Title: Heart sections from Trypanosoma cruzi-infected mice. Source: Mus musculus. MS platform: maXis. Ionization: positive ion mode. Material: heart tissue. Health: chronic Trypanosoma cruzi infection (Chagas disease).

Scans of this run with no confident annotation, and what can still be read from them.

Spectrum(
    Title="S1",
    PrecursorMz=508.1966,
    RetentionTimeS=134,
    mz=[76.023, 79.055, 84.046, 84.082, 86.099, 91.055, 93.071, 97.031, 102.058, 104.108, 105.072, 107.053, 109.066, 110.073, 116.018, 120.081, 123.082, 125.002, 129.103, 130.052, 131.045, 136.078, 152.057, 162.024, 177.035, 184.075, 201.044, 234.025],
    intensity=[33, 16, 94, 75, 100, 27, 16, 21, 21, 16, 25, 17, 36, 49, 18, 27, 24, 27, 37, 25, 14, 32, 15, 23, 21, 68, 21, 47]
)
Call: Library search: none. Ranked ion formulas (unconfirmed): C20H34N3O10S+ (100% of fragment height). By mass alone: 104.108 C5H14NO+, 102.058 C4H8NO2+, 97.031 C5H5O2+, 86.099 C5H12N+, 84.082 C5H10N+, 84.046 C4H6NO+. Possible markers: 104.108 (choline), 84.082 (lysine or pipecolate immonium), 84.046 (glutamate or glutamine fragment).

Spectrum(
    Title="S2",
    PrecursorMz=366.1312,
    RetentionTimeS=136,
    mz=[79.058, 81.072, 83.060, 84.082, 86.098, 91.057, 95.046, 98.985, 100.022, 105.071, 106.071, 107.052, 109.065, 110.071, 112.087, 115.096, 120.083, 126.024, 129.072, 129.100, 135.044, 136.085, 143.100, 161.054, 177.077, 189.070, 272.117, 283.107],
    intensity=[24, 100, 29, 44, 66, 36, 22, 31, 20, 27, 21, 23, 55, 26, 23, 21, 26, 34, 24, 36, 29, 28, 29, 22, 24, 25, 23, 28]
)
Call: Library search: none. Formula: undetermined. By mass alone: 86.098 C5H12N+, 84.082 C5H10N+, 81.072 C6H9+. Possible markers: 86.098 (leucine or isoleucine immonium), 84.082 (lysine or pipecolate immonium).

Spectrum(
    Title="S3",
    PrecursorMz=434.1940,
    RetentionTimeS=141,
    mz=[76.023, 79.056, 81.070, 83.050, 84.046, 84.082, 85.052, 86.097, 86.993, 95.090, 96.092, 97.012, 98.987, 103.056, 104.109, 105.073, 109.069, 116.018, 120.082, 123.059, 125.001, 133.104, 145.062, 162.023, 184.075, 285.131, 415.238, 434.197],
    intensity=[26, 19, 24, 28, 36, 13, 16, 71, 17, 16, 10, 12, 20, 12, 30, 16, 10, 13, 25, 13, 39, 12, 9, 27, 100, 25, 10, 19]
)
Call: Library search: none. Formula: undetermined. By mass alone: 104.109 C5H14NO+, 86.097 C5H12N+, 84.082 C5H10N+, 84.046 C4H6NO+, 79.056 C6H7+. Possible markers: 104.109 (choline), 84.046 (glutamate or glutamine fragment).

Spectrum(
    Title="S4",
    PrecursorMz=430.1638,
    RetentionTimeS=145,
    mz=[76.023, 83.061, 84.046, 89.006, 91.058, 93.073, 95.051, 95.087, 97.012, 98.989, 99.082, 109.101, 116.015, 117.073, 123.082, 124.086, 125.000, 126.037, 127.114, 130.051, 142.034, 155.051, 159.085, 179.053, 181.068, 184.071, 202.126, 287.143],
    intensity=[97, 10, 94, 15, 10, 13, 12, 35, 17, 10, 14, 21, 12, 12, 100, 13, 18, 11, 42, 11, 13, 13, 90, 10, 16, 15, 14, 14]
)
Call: Ion formula probably C18H28N3O7S+. This ion alone may not settle the call.
Peak formulas, by exact mass: 76.023 = C2H6NS+; 83.061 = C4H7N2+; 84.046 = C4H6NO+; 89.006 = C3H5OS+; 91.058 = C4H11S+; 93.073 = C7H9+; 95.051 = C6H7O+; 95.087 = C7H11+; 97.012 = C5H5S+; 99.082 = C6H11O+; 109.101 = C8H13+; 123.082 = C8H11O+; 125.000 = C4HN2O3+; 127.114 = C8H15O+; 130.051 = C5H8NO3+; 142.034 = C6H8NOS+; 159.085 = C8H15OS+; 202.126 = C13H16NO+

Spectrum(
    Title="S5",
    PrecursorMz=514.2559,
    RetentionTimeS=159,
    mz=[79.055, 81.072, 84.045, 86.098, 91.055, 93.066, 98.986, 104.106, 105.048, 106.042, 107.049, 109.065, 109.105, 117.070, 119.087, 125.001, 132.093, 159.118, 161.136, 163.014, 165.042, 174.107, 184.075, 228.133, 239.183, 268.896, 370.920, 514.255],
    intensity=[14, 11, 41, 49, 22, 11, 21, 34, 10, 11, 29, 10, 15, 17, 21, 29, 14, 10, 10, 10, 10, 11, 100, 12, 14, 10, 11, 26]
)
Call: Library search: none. Formula: undetermined. By mass alone: 104.106 C5H14NO+, 86.098 C5H12N+, 81.072 C6H9+. Possible markers: 104.106 (choline).

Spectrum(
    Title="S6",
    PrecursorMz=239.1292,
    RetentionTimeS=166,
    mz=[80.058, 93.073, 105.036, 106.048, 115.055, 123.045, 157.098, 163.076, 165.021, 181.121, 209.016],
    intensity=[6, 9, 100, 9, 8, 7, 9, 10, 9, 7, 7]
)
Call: C13H19O4+; most likely C13H18O4 as [M+H]+. No structure assigned. Class: Benzene and substituted derivatives. A better scan would help confirm this.
Peak formulas, by exact mass: 93.073 = C7H9+; 105.036 = C7H5O+; 115.055 = C9H7+; 123.045 = C7H7O2+; 163.076 = C10H11O2+ loss of C3H8O2
Ranked candidates for C13H18O4 [M+H]+: 1-(2-hydroxypropoxy)propan-2-yl benzoate, CC(O)COCC(C)OC(=O)c1ccccc1: 0.10; 3-(3-hydroxypropoxy)propyl benzoate, O=C(OCCCOCCCO)c1ccccc1: 0.08; 2-(2-hydroxypropoxy)propyl benzoate, CC(O)COC(C)COC(=O)c1ccccc1: 0.06; 1-(1-hydroxypropan-2-yloxy)propan-2-yl benzoate, CC(CO)OCC(C)OC(=O)c1ccccc1: 0.04; 2-(1-hydroxypropan-2-yloxy)propyl benzoate, CC(CO)OC(C)COC(=O)c1ccccc1: 0.03; something else: 0.69

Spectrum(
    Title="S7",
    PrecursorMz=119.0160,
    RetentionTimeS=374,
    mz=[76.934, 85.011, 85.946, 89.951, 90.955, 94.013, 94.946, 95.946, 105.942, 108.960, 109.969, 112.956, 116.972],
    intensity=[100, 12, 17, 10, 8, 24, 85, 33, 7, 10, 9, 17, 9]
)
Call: Reads as inorganic or metal-containing ion.
